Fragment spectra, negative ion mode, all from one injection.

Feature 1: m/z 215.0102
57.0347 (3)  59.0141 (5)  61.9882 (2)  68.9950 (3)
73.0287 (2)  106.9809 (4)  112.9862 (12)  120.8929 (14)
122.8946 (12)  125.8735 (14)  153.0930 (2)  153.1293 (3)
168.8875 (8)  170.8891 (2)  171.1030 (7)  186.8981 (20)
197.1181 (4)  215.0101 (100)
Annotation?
Tentative composition C10H3N2O4-. This spectrum alone may not be enough to confirm it. The spectrum may be mixed. Retention time: 0.6 min. Collision energy 28.

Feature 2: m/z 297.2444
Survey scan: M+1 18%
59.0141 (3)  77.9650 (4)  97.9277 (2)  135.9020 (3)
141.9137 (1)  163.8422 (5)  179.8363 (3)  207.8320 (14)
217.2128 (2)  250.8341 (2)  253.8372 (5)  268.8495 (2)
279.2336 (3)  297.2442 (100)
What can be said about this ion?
Tentative composition C18H33O3-. Retention time: 0.7 min. Collision energy 28.

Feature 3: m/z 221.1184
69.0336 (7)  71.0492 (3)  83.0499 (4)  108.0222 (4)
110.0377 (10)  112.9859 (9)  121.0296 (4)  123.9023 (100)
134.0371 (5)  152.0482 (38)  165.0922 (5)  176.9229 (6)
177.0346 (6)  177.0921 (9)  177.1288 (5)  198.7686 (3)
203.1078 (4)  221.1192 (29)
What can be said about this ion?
The ion is C13H17O3-. Much of the strong signal is not assigned to this ion. The spectrum may be mixed. Retention time: 0.6 min. Collision energy 28.

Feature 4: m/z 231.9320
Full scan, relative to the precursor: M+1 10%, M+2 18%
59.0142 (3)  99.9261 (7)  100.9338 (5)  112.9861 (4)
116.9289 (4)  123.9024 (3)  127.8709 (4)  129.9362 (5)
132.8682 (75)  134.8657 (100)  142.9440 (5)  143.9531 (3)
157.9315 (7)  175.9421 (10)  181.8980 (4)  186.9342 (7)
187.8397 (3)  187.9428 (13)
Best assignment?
Reads as inorganic or metal-containing ion. Retention time: 0.7 min. Collision energy 28.

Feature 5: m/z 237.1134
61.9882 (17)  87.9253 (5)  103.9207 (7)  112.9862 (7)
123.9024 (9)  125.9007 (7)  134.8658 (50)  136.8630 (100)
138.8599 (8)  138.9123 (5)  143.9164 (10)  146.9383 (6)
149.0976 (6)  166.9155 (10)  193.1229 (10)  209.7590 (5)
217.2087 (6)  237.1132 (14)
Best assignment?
Tentative composition C13H17O4-. Much of the strong signal is not assigned to this ion. The spectrum may be mixed. Retention time: 0.6 min. Collision energy 28.

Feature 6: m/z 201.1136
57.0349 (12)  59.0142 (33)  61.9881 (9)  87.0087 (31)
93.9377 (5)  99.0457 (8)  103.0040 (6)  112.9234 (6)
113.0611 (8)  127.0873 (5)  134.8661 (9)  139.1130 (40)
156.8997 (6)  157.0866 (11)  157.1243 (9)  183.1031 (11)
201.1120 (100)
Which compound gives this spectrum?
Tentative formulas, best first: C10H17O4- (score 0.97, explains 72%). Under C10H17O4-: fragments: 183.1031 C10H15O3-, 157.1243 C9H17O2-, 157.0866 C8H13O3-, 139.1130 C9H15O-, 113.0611 C6H9O2-, 103.0040 C3H3O4-, 99.0457 C5H7O2-, 87.0087 C3H3O3-, 59.0142 C2H3O2-, 57.0349 C3H5O-. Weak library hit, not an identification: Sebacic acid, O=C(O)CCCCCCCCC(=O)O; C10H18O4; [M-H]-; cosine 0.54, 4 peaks. The spectrum may be mixed. Retention time: 0.6 min. Collision energy 28.

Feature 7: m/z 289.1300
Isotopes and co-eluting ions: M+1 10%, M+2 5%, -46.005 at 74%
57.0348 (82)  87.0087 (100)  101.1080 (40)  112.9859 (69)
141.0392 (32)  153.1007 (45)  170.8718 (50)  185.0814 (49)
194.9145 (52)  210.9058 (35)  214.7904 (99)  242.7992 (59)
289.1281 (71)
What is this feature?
Tentative composition C13H21O7-. A better scan would help confirm this. Much of the strong signal is not assigned to this ion. Retention time: 0.6 min. Collision energy 28.

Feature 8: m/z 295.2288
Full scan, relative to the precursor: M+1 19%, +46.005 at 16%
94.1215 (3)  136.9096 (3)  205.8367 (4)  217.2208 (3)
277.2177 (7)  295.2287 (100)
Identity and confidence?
Tentative composition C18H31O3-. Retention time: 0.7 min. Collision energy 28.

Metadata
Sample origin: Mus musculus
Instrument: Thermo Q Exactive HF hybrid Orbitrap
This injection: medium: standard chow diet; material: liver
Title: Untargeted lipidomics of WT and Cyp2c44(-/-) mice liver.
